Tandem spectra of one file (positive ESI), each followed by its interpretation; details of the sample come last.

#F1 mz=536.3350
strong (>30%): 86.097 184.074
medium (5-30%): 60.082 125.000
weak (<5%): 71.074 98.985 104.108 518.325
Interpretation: Ion C26H51NO8P+, likely [M+H]+ of C26H50NO8P; structure open. Class: Glycerophospholipids. Collision energy 27.5.
Annotated peaks: 60.082: C3H10N+; 86.097: C5H12N+; 125.000: C2H6O4P+; 184.074: C5H15NO4P+; 518.325: C26H49NO7P+ loss of H2O

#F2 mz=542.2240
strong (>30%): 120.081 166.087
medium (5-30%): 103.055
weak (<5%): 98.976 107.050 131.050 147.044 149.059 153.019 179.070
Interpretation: Best ion formula, uncertain: C25H36NO12+. Collision energy 27.5.
Annotated peaks: 103.055: C8H7+; 120.081: C8H10N+; 166.087: C9H12NO2+

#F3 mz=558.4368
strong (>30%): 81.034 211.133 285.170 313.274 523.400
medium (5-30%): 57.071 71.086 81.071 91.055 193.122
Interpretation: Best ion formula, uncertain: C31H60NO7+. Collision energy 27.5.
Annotated peaks: 57.071: C4H9+; 71.086: C5H11+; 81.034: C5H5O+; 81.071: C6H9+; 91.055: C7H7+; 193.122: C12H17O2+; 211.133: C12H19O3+; 285.170: C15H25O5+; 313.274: C19H37O3+; 523.400: C31H55O6+ loss of H2O + NH3

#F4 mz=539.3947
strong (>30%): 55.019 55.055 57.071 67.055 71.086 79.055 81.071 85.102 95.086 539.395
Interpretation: Small ions: 95.086 C7H11+. No formula scored well. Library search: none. Collision energy 27.5.

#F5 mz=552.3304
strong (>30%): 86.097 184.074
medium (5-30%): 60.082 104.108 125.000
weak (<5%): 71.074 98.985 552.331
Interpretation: A weak lead: LPC 18:2;O2, C26H50NO9P, [M+H]+. Collision energy 27.5.
Annotated peaks: 60.082: C3H10N+; 86.097: C5H12N+; 104.108: C5H14NO+; 125.000: C2H6O4P+; 184.074: C5H15NO4P+; 552.331: precursor

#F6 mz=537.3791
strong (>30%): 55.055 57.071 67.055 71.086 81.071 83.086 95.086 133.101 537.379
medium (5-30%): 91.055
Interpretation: Small ions: 133.101 C10H13+, 95.086 C7H11+, 91.055 C7H7+. Commonly read as 91.055 (benzyl or tropylium), though other structures fit. No formula scored well. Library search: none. Collision energy 27.5.

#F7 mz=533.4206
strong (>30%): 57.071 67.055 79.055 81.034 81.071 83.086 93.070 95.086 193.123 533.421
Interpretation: Best ion formula, uncertain: C33H57O5+. Collision energy 27.5.
Annotated peaks: 57.071: C4H9+; 67.055: C5H7+; 79.055: C6H7+; 81.034: C5H5O+; 81.071: C6H9+; 83.086: C6H11+; 93.070: C7H9+; 95.086: C7H11+; 193.123: C12H17O2+; 533.421: precursor

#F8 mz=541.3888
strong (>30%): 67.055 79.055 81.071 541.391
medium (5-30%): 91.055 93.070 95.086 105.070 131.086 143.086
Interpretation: Small ions: 143.086 C11H11+, 131.086 C10H11+, 105.070 C8H9+, 95.086 C7H11+, 93.070 C7H9+, 91.055 C7H7+. Commonly read as 91.055 (benzyl or tropylium), though other structures fit. No formula scored well. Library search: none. Collision energy 27.5.

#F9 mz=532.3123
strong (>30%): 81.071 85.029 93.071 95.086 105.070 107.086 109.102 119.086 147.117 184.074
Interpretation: Small ions: 147.117 C11H15+, 119.086 C9H11+, 109.102 C8H13+, 107.086 C8H11+, 105.070 C8H9+, 95.086 C7H11+, 93.071 C7H9+. No formula scored well. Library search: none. Collision energy 27.5.

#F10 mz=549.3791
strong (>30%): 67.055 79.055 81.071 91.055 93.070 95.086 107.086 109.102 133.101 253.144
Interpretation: Best ion formula, uncertain: C32H53O7+. Collision energy 27.5.
Annotated peaks: 67.055: C5H7+; 79.055: C6H7+; 81.071: C6H9+; 91.055: C7H7+; 93.070: C7H9+; 95.086: C7H11+; 107.086: C8H11+; 109.102: C8H13+; 133.101: C10H13+; 253.144: C14H21O4+

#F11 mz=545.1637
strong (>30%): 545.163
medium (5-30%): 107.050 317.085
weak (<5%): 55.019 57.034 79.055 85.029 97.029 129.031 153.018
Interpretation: Best ion formula, uncertain: C25H30NaO12+. Collision energy 27.5.
Annotated peaks: 55.019: C3H3O+; 57.034: C3H5O+; 79.055: C6H7+; 85.029: C4H5O2+; 97.029: C5H5O2+; 107.050: C7H7O+; 129.031: C7H6NaO+; 153.018: C7H5O4+; 317.085: C11H18NaO9+; 545.163: precursor

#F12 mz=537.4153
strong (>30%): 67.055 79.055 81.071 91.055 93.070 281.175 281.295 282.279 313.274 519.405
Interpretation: Best ion formula, uncertain: C32H57O6+. Collision energy 27.5.
Annotated peaks: 67.055: C5H7+; 79.055: C6H7+; 81.071: C6H9+; 91.055: C7H7+; 93.070: C7H9+; 281.175: C16H25O4+; 313.274: C19H37O3+; 519.405: C32H55O5+ loss of H2O

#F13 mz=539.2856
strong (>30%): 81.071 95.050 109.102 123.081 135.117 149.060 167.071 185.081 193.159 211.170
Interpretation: Formula candidates: C28H43O10+ 0.78. If C28H43O10+: main product ions: 211.170 C13H23O2+, 193.159 C13H21O+, 185.081 C9H13O4+, 167.071 C9H11O3+, 149.060 C9H9O2+, 135.117 C10H15+, 123.081 C8H11O+, 109.102 C8H13+, 95.050 C6H7O+, 81.071 C6H9+. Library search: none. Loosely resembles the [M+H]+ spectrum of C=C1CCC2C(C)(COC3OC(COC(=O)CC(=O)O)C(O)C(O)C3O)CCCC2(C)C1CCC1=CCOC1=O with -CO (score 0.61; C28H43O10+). Collision energy 27.5.

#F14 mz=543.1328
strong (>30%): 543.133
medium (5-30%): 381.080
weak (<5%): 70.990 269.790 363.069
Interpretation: Best ion formula, uncertain: C21H28NaO15+. Collision energy 27.5.
Annotated peaks: 363.069: C15H16NaO9+ loss of C6H12O6; 381.080: C15H18NaO10+ loss of C6H10O5; 543.133: precursor

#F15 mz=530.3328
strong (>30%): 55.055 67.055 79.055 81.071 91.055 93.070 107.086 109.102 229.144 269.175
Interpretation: Ion C27H48NO9+, likely [M+NH4]+ of C27H44O9; structure open. Collision energy 27.5.
Annotated peaks: 55.055: C4H7+; 67.055: C5H7+; 79.055: C6H7+; 81.071: C6H9+; 91.055: C7H7+; 93.070: C7H9+; 107.086: C8H11+; 109.102: C8H13+; 229.144: C12H21O4+; 269.175: C15H25O4+

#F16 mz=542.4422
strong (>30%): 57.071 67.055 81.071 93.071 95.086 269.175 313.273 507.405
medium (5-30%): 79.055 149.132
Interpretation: Best ion formula, uncertain: C31H60NO6+. Collision energy 27.5.
Annotated peaks: 57.071: C4H9+; 67.055: C5H7+; 79.055: C6H7+; 81.071: C6H9+; 93.071: C7H9+; 95.086: C7H11+; 149.132: C11H17+; 269.175: C15H25O4+; 313.273: C19H37O3+; 507.405: C31H55O5+ loss of H2O + NH3

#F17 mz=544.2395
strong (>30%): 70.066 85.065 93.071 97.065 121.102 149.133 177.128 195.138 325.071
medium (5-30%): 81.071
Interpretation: Best ion formula, uncertain: C25H38NO12+. Collision energy 27.5.
Annotated peaks: 81.071: C6H9+; 85.065: C5H9O+; 93.071: C7H9+; 97.065: C6H9O+; 121.102: C9H13+; 149.133: C11H17+; 177.128: C12H17O+; 195.138: C12H19O2+

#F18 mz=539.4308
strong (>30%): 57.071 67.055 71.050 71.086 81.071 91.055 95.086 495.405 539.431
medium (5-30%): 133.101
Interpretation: Small ions: 133.101 C10H13+, 95.086 C7H11+, 91.055 C7H7+. Commonly read as 91.055 (benzyl or tropylium), though other structures fit. No formula scored well. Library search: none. Collision energy 27.5.

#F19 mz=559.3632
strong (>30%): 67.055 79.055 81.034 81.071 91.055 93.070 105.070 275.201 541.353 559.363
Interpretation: Best ion formula, uncertain: C33H51O7+. Collision energy 27.5.
Annotated peaks: 67.055: C5H7+; 79.055: C6H7+; 81.034: C5H5O+; 81.071: C6H9+; 91.055: C7H7+; 93.070: C7H9+; 105.070: C8H9+; 275.201: C18H27O2+; 541.353: C33H49O6+ loss of H2O; 559.363: precursor

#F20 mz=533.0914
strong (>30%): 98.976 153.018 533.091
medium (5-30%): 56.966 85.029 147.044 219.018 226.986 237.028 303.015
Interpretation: No formula scored well. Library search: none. Collision energy 27.5.

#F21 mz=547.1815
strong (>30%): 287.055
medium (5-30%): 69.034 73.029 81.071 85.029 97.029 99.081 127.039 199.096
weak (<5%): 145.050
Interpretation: Best ion formula, uncertain: C27H31O12+. Collision energy 27.5.
Annotated peaks: 69.034: C4H5O+; 73.029: C3H5O2+; 81.071: C6H9+; 85.029: C4H5O2+; 97.029: C5H5O2+; 99.081: C6H11O+; 127.039: C6H7O3+; 145.050: C6H9O4+; 199.096: C10H15O4+; 287.055: C15H11O6+

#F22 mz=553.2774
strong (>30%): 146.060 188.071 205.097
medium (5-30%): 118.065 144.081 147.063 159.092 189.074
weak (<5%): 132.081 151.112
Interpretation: Small ions: 159.092 C10H11N2+, 144.081 C10H10N+, 118.065 C8H8N+. Formula candidates: C28H37N6O6+ 0.09. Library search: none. Collision energy 27.5.

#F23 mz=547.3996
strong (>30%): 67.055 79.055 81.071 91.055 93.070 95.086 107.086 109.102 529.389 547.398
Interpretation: Best ion formula, uncertain: C33H55O6+. Collision energy 27.5.
Annotated peaks: 67.055: C5H7+; 79.055: C6H7+; 81.071: C6H9+; 91.055: C7H7+; 93.070: C7H9+; 95.086: C7H11+; 107.086: C8H11+; 109.102: C8H13+; 529.389: C33H53O5+ loss of H2O; 547.398: precursor

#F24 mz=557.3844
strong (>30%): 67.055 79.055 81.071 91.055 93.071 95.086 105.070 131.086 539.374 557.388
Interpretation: Losses from the precursor: H2O to 539.374. Small ions: 131.086 C10H11+, 105.070 C8H9+, 95.086 C7H11+, 93.071 C7H9+, 91.055 C7H7+. Commonly read as 91.055 (benzyl or tropylium), though other structures fit. No formula scored well. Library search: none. Collision energy 27.5.

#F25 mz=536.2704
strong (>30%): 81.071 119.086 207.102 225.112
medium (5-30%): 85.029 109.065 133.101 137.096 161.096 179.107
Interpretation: Best ion formula, uncertain: C24H42NO12+. Collision energy 27.5.
Annotated peaks: 81.071: C6H9+; 85.029: C4H5O2+; 109.065: C7H9O+; 119.086: C9H11+; 133.101: C10H13+; 137.096: C9H13O+; 161.096: C11H13O+; 179.107: C11H15O2+; 207.102: C12H15O3+; 225.112: C12H17O4+

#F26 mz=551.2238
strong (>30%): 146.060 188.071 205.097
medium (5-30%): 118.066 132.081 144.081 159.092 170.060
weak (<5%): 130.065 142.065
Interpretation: Formula candidates: C26H35N2O11+ 0.63. If C26H35N2O11+: assigned ions: 205.097 C11H13N2O2+, 188.071 C11H10NO2+, 170.060 C11H8NO+, 159.092 C10H11N2+, 146.060 C9H8NO+, 144.081 C10H10N+, 132.081 C9H10N+, 118.066 C8H8N+. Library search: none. Collision energy 27.5.

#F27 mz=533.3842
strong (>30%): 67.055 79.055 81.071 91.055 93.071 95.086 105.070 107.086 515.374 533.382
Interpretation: Ion C32H53O6+, likely [M+H]+ of C32H52O6; structure open. Collision energy 27.5.
Annotated peaks: 67.055: C5H7+; 79.055: C6H7+; 81.071: C6H9+; 91.055: C7H7+; 93.071: C7H9+; 95.086: C7H11+; 105.070: C8H9+; 107.086: C8H11+; 515.374: C32H51O5+ loss of H2O; 533.382: precursor

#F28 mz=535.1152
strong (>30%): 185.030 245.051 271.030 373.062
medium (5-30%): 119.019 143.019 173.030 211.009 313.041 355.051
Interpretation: Losses from the precursor: C6H10O5 to 373.062, C6H12O6 to 355.051, C12H20O10 to 211.009. Formula candidates: C25H24N2NaO8S+ 0.10. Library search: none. Collision energy 27.5.

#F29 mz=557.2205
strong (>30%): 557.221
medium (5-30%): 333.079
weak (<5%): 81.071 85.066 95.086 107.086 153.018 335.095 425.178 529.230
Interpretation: Losses from the precursor: C5H8O4 to 425.178. Small ions: 107.086 C8H11+, 95.086 C7H11+. No formula scored well. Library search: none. Collision energy 27.5.

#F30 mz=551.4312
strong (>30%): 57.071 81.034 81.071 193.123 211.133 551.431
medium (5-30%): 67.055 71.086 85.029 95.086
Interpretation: Best ion formula, uncertain: C33H59O6+. Collision energy 27.5.
Annotated peaks: 57.071: C4H9+; 67.055: C5H7+; 71.086: C5H11+; 81.034: C5H5O+; 81.071: C6H9+; 85.029: C4H5O2+; 95.086: C7H11+; 193.123: C12H17O2+; 211.133: C12H19O3+; 551.431: precursor

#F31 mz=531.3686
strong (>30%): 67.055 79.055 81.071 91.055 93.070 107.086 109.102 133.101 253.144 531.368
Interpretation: Ion C32H51O6+, likely [M+H]+ of C32H50O6; structure open. Collision energy 27.5.
Annotated peaks: 67.055: C5H7+; 79.055: C6H7+; 81.071: C6H9+; 91.055: C7H7+; 93.070: C7H9+; 107.086: C8H11+; 109.102: C8H13+; 133.101: C10H13+; 253.144: C14H21O4+; 531.368: precursor

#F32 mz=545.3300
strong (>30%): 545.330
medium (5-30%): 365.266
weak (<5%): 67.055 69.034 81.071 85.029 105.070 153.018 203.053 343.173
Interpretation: Best ion formula, uncertain: C26H50NaO10+. Collision energy 27.5.
Annotated peaks: 67.055: C5H7+; 69.034: C4H5O+; 81.071: C6H9+; 85.029: C4H5O2+; 105.070: C8H9+; 153.018: C7H5O4+; 203.053: C6H12NaO6+; 343.173: C15H28NaO7+; 365.266: C20H38NaO4+ loss of C6H12O6; 545.330: precursor

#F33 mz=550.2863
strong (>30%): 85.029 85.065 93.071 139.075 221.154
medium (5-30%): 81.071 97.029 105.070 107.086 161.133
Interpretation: Best ion formula, uncertain: C25H44NO12+. Collision energy 27.5.
Annotated peaks: 81.071: C6H9+; 85.029: C4H5O2+; 85.065: C5H9O+; 93.071: C7H9+; 97.029: C5H5O2+; 105.070: C8H9+; 107.086: C8H11+; 139.075: C8H11O2+; 161.133: C12H17+; 221.154: C14H21O2+

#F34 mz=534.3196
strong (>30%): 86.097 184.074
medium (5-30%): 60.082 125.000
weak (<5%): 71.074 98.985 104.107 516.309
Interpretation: Probably PC 18:2, C26H48NO8P, as [M+H]+. Collision energy 27.5.
Annotated peaks: 60.082: C3H10N+; 86.097: C5H12N+; 125.000: C2H6O4P+; 184.074: C5H15NO4P+

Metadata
Source given for the study: Toxicodendron succedaneum
Mass spectrometer: Q Exactive
Dataset: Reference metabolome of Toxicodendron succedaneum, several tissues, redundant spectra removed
